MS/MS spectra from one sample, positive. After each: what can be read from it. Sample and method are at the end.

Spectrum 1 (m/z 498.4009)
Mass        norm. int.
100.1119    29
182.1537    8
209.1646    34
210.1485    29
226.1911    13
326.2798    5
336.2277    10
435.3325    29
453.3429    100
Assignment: Losses from the precursor: C2H7N to 453.3429. By mass alone: 100.1119 C6H14N+. Observed at 4.7 min.

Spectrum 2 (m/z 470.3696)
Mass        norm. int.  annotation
100.1118    31          C6H14N+
182.1535    9           C11H20NO+
209.1644    35          C12H21N2O+
210.1483    30          C12H20NO2+
226.1908    13          C12H24N3O+
326.2795    5           C18H36N3O2+
336.2274    10
435.3321    27          C24H43N4O3+ (H2O + NH3 lost)
453.3423    100         C24H45N4O4+ (NH3 lost)
Assignment: Tentatively O=C1CCCCC(=O)NCCCCCCNC(=O)CCCCC(=O)NCCCCCCN1 (C24H44N4O4, [M+NH4]+). Class: Lactams. Observed at 4.7 min.
Ranked candidates for C24H44N4O4 [M+NH4]+: O=C1CCCCC(=O)NCCCCCCNC(=O)CCCCC(=O)NCCCCCCN1: 0.68; none of these: 0.32

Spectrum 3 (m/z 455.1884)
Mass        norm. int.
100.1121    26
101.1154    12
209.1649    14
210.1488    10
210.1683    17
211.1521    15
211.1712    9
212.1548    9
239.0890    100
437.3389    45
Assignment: Composition C20H32NaO10+; not identified further. This ion alone may not settle the call. Observed at 4.7 min.

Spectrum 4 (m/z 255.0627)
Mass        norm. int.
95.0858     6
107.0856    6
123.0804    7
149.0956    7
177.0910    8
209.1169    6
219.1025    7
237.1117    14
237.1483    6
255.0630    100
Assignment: By mass alone: 95.0858 C7H11+. Observed at 4.8 min.

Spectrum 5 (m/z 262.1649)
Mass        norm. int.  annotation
85.0649     13          C5H9O+
109.1013    59          C8H13+
123.0808    15          C8H11O+
127.1119    59          C8H15O+
135.1017    11          C6H15O3+
151.1120    25          C10H15O+
191.1428    18
209.1537    66
217.1072    11          C10H17O5+ (C2H7N lost)
227.1645    100
Assignment: Likely formula C12H20O5 ([M+NH4]+, ion C12H24NO5+). This scan alone may not settle the call. Observed at 4.8 min.

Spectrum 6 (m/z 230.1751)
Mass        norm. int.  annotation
112.1121    26          C7H14N+
130.1227    35          C7H16NO+
174.1126    100         C8H16NO3+ (C4H8 lost)
230.1750    41          precursor
Assignment: Likely Icaridin, CCC(C)OC(=O)N1CCCCC1CCO (C12H23NO3, [M+H]+). Class: Piperidines. Observed at 4.8 min.
Ranked candidates for C12H23NO3 [M+H]+: Icaridin, CCC(C)OC(=O)N1CCCCC1CCO: 0.81; none of these: 0.19

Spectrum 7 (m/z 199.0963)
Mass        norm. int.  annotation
97.0649     15          C6H9O+
107.0856    18          C8H11+ (C2H4O4 lost)
111.0441    84          C6H7O2+ (C4H8O2 lost)
121.1012    22          C9H13+ (CH2O4 lost)
125.0598    13          C7H9O2+ (C3H6O2 lost)
139.0754    18          C8H11O2+ (C2H4O2 lost)
149.0960    14
154.0651    14
155.0702    16          C8H11O3+ (C2H4O lost)
172.0758    100
Assignment: Composition C10H15O4+; not identified further. Observed at 4.8 min.

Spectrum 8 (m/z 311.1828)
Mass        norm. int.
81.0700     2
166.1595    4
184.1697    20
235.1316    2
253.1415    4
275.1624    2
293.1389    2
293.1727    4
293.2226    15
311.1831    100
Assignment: Composition C15H28NaO5+; not identified further. This ion alone may not settle the call. Observed at 4.9 min.

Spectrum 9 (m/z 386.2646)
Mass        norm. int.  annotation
100.1122    19          C6H14N+
182.1541    25          C11H20NO+
210.1489    100         C12H20NO2+
242.1753    21          C13H24NO3+
305.1383    13
333.1332    13
337.2122    28          C18H29N2O4+ (CH7NO lost)
351.1439    20
369.2389    29          C19H33N2O5+ (NH3 lost)
386.2694    21          precursor
Assignment: Likely formula C19H35N3O5 ([M+H]+, ion C19H36N3O5+). Observed at 4.9 min.

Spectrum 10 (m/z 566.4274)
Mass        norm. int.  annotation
96.0808     9           C6H10N+
113.1073    5           C6H13N2+
114.0914    31          C6H12NO+
209.1649    27          C12H21N2O+
226.1914    8           C12H24N3O+
228.1596    11          C12H22NO3+
322.2490    20          C18H32N3O2+
435.3329    16          C24H43N4O3+
548.4170    39          C30H54N5O4+ (H2O lost)
566.4278    100         precursor
Assignment: Tentatively O=C1CCCCCNC(=O)CCCCCNC(=O)CCCCCNC(=O)CCCCCNC(=O)CCCCCN1 (C30H55N5O5, [M+H]+). Observed at 4.9 min.
Ranked candidates for C30H55N5O5 [M+H]+: O=C1CCCCCNC(=O)CCCCCNC(=O)CCCCCNC(=O)CCCCCNC(=O)CCCCCN1: 0.58; none of these: 0.42

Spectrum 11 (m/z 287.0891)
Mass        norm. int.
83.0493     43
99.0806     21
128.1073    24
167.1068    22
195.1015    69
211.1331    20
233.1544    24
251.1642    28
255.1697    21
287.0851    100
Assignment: By mass alone: 128.1073 C7H14NO+, 99.0806 C6H11O+, 83.0493 C5H7O+. Observed at 4.9 min.

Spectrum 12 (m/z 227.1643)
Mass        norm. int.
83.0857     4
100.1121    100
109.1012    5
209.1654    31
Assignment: Composition C13H23O3+; not identified further. This scan alone may not settle the call. Much of the strong signal is not assigned to this ion. Observed at 5.0 min.

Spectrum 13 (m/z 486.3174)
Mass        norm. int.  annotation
100.1121    16          C6H14N+
114.0914    100         C6H12NO+
182.1541    22          C11H20NO+
210.1490    100         C12H20NO2+
228.1595    24          C12H22NO3+
245.1861    16          C12H25N2O3+
337.2122    37          C18H29N2O4+
355.2230    31          C18H31N2O5+
468.3073    33          C24H42N3O6+ (H2O lost)
486.3181    67          precursor
Assignment: Tentatively O=C(O)CCCCCNC(=O)CCCCCNC(=O)CCCCCNC(=O)CCCCC(=O)O or a related isomer (C24H43N3O7, [M+H]+). Class: Carboxylic acids and derivatives. Observed at 5.0 min.
Ranked candidates for C24H43N3O7 [M+H]+: O=C(O)CCCCCNC(=O)CCCCCNC(=O)CCCCCNC(=O)CCCCC(=O)O: 0.18; none of these: 0.82

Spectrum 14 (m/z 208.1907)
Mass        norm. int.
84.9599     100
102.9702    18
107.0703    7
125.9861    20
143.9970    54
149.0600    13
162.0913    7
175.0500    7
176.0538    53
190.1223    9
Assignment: Tentative composition C10H26NO3+. The call may need more than this one scan. Much of the strong signal is not assigned to this ion. Observed at 5.0 min.

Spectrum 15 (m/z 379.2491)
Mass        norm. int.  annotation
80.0547     14
87.0443     8           C4H7O2+
89.0598     100
102.0676    13
124.0810    7
133.0860    58
155.0991    5
177.1123    21
199.1268    6
221.1386    10
Assignment: Tentative composition C22H35O5+. Observed at 5.1 min.

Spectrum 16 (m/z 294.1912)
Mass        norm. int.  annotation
87.0442     100         C4H7O2+
105.0547    36          C4H9O3+
155.0704    39          C8H11O3+
173.0810    39
191.0915    28          C8H15O5+
259.1175    9
Assignment: Likely formula C13H24O6 ([M+NH4]+, ion C13H28NO6+). Observed at 5.1 min.

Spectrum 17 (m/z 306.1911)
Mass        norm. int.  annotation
88.0758     8
111.0441    6           C6H7O2+
125.0597    7           C7H9O2+
151.0758    14          C9H11O2+
155.0704    35          C8H11O3+
169.0859    17
173.0810    19          C8H13O4+
174.0910    6           C11H12NO+
261.1336    100         C12H21O6+ (C2H7N lost)
306.1938    42          precursor
Assignment: Tentative composition C14H28NO6+. Observed at 5.1 min.

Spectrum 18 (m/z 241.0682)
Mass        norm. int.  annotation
87.0441     15          C4H7O2+
121.1011    5
123.0803    5           C8H11O+
159.0655    27          C7H11O4+ (C2H3NaO2 lost)
163.0752    5
163.1115    6
181.0472    92          C7H10NaO4+ (C2H4O2 lost)
205.1227    5
223.1315    7
241.0685    100         precursor
Assignment: Likely formula C9H14O6 ([M+Na]+, ion C9H14NaO6+). This scan alone may not settle the call. Observed at 5.1 min.
Ranked candidates for C9H14O6 [M+Na]+: triacetin, CC(=O)OCC(COC(C)=O)OC(C)=O: 0.29; none of these: 0.71

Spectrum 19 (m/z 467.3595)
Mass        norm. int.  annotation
100.1121    12          C6H14N+
114.1278    12          C7H16N+
209.1652    11          C12H21N2O+
210.1494    10          C12H20NO2+
223.1808    8           C13H23N2O+
224.1646    15          C13H22NO2+
226.1912    6           C12H24N3O+
340.2966    6           C19H38N3O2+
449.3508    23
467.3602    100         precursor
Assignment: Likely formula C25H46N4O4 ([M+H]+, ion C25H47N4O4+). Class: Lactams. Observed at 5.2 min.

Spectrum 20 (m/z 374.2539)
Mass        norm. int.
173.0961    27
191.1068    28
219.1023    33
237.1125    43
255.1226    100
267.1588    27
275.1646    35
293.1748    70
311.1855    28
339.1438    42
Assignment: Probably not a sample metabolite as such: calcium adduct ion, CaC14H39N4O3Na+. Observed at 5.2 min.

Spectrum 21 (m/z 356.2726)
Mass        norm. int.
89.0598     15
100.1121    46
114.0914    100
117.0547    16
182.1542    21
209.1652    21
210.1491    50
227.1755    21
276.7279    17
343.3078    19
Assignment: By mass alone: 117.0547 C5H9O3+, 114.0914 C6H12NO+, 100.1121 C6H14N+, 89.0598 C4H9O2+. Possible markers: 89.0598 (polyethylene glycol unit). Observed at 5.2 min.

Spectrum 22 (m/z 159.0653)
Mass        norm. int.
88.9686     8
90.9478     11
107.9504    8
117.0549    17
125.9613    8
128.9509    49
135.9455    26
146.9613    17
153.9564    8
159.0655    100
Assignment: Likely inorganic or metal-containing ion. Observed at 5.2 min.

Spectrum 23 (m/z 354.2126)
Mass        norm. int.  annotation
103.0755    33          C5H11O2+
111.0441    18          C6H7O2+
121.0860    18          C5H13O3+
155.0704    41          C8H11O3+
173.0811    37          C8H13O4+
199.0965    7
213.1112    9
217.1071    100
261.1332    10          C12H21O6+ (C3H11NO2 lost)
319.1544    10
Assignment: Composition C15H32NO8+; not identified further. Observed at 5.2 min.

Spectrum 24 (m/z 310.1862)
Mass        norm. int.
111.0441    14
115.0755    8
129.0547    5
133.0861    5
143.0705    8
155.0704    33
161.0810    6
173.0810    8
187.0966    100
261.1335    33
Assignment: Likely formula C13H24O7 ([M+NH4]+, ion C13H28NO7+). Much of the strong signal is not assigned to this ion. Observed at 5.3 min.

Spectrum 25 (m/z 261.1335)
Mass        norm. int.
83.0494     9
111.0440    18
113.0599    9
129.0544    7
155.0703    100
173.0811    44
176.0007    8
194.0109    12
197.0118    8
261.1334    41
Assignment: Probably not a sample metabolite as such: magnesium adduct ion, MgC12H19N3O2+. Observed at 5.3 min.

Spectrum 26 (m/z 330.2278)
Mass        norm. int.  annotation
167.1064    7           C10H15O2+
197.1172    7           C11H17O3+
209.1175    39
231.1386    10          C15H19O2+ (C2H13NO3 lost)
249.1486    27          C15H21O3+ (C2H11NO2 lost)
267.1594    100         C15H23O4+ (C2H9NO lost)
295.1184    11
295.1541    9
313.1287    8
330.2324    20
Assignment: Tentatively Arteether, CCOC1OC2OC3(C)CCC4C(C)CCC(C1C)C24OO3 or a related isomer (C17H28O5, [M+NH4]+). Observed at 5.3 min.
Ranked candidates for C17H28O5 [M+NH4]+: Arteether, CCOC1OC2OC3(C)CCC4C(C)CCC(C1C)C24OO3: 0.20; none of these: 0.80

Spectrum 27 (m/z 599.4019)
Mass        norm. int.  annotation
100.1122    14          C6H14N+
128.0708    12          C6H10NO2+
182.1542    20          C11H20NO+
209.1648    15          C12H21N2O+
210.1489    100         C12H20NO2+
228.1593    20          C12H22NO3+
337.2124    23          C18H29N2O4+
355.2226    15          C18H31N2O5+
581.3918    27          C30H53N4O7+ (H2O lost)
599.4031    44          precursor
Assignment: Tentatively O=C(O)CCCCCNC(=O)CCCCCNC(=O)CCCCCNC(=O)CCCCCNC(=O)CCCCC(=O)O or a related isomer (C30H54N4O8, [M+H]+). Class: Fatty Acyls. Observed at 5.4 min.
Ranked candidates for C30H54N4O8 [M+H]+: O=C(O)CCCCCNC(=O)CCCCCNC(=O)CCCCCNC(=O)CCCCCNC(=O)CCCCC(=O)O: 0.13; none of these: 0.87

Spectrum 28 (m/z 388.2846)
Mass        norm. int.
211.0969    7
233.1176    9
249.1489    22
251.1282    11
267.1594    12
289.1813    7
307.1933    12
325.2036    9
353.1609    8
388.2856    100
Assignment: Tentative composition C24H38NO3+. Observed at 5.4 min.

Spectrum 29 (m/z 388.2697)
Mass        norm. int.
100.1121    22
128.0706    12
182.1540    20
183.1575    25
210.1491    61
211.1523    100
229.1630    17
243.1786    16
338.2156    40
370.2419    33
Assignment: Tentative composition C20H38NO6+. This scan alone may not settle the call. Much of the strong signal is not assigned to this ion. Observed at 5.4 min.

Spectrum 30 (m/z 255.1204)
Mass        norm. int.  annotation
117.0548    77          C5H9O3+
121.1012    10          C9H13+
123.0806    35          C8H11O+
128.1071    18
149.0963    10          C10H13O+
177.0912    14          C11H13O2+ (H7NaO3 lost)
179.1061    10          C11H15O2+ (H5NaO3 lost)
191.1067    10
219.1386    11
255.1205    100         precursor
Assignment: Likely formula C11H20O5 ([M+Na]+, ion C11H20NaO5+). This ion alone may not settle the call. Observed at 5.4 min.

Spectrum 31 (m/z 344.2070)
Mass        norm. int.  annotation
83.0493     45          C5H7O+
99.0442     15          C5H7O2+
137.0597    18          C8H9O2+
235.0968    24
251.1275    20          C14H19O4+ (C3H11NO2 lost)
269.1389    31          C14H21O5+ (C3H9NO lost)
273.1496    21          C17H21O3+ (H9NO3 lost)
291.1589    70          C17H23O4+ (2 H2O + NH3 lost)
309.1341    20
309.1700    100         C17H25O5+ (H2O + NH3 lost)
Assignment: Likely formula C17H26O6 ([M+NH4]+, ion C17H30NO6+). Observed at 5.4 min.

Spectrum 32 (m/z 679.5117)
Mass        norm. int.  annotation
100.1120    47          C6H14N+
128.0705    8           C6H10NO2+
182.1538    18          C11H20NO+
209.1647    48          C12H21N2O+
210.1487    52          C12H20NO2+
226.1913    9           C12H24N3O+
326.2800    9           C18H36N3O2+
336.2279    9           C18H30N3O3+
661.5008    15          C36H65N6O5+ (H2O lost)
679.5114    100         precursor
Assignment: Tentatively O=C1CCCCC(=O)NCCCCCCNC(=O)CCCCC(=O)NCCCCCCNC(=O)CCCCC(=O)NCCCCCCN1 or a related isomer (C36H66N6O6, [M+H]+). Class: Lactams. Observed at 5.4 min.
Ranked candidates for C36H66N6O6 [M+H]+: O=C1CCCCC(=O)NCCCCCCNC(=O)CCCCC(=O)NCCCCCCNC(=O)CCCCC(=O)NCCCCCCN1: 0.35; none of these: 0.65

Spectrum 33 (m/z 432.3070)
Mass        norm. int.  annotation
100.1121    16          C6H14N+
182.1541    19          C11H20NO+
210.1490    100         C12H20NO2+
227.1756    9           C12H23N2O2+
228.1597    16          C12H22NO3+
242.1752    22          C13H24NO3+
337.2124    33          C18H29N2O4+ (C3H13NO2 lost)
355.2228    15          C18H31N2O5+ (C3H11NO lost)
369.2387    44          C19H33N2O5+ (C2H9NO lost)
387.2492    49          C19H35N2O6+ (C2H7N lost)
Assignment: Tentative composition C21H42N3O6+. Observed at 5.5 min.

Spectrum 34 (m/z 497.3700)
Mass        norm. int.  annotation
100.1122    8           C6H14N+
112.1122    39          C7H14N+
182.1539    5           C11H20NO+
209.1651    6           C12H21N2O+
210.1490    17          C12H20NO2+
238.1917    6           C13H24N3O+
338.2802    7           C19H36N3O2+
447.3327    12          C25H43N4O3+ (CH6O2 lost)
465.3440    100         C25H45N4O4+ (CH4O lost)
Assignment: Tentative composition C26H49N4O5+. Observed at 5.5 min.

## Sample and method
Source given for the study: environmental samples
Acquired on: Q Exactive
Setting: coral reef
Material: reef water dissolved organic matter
Dataset: Moorea2021 Diel PearlJam Recharge
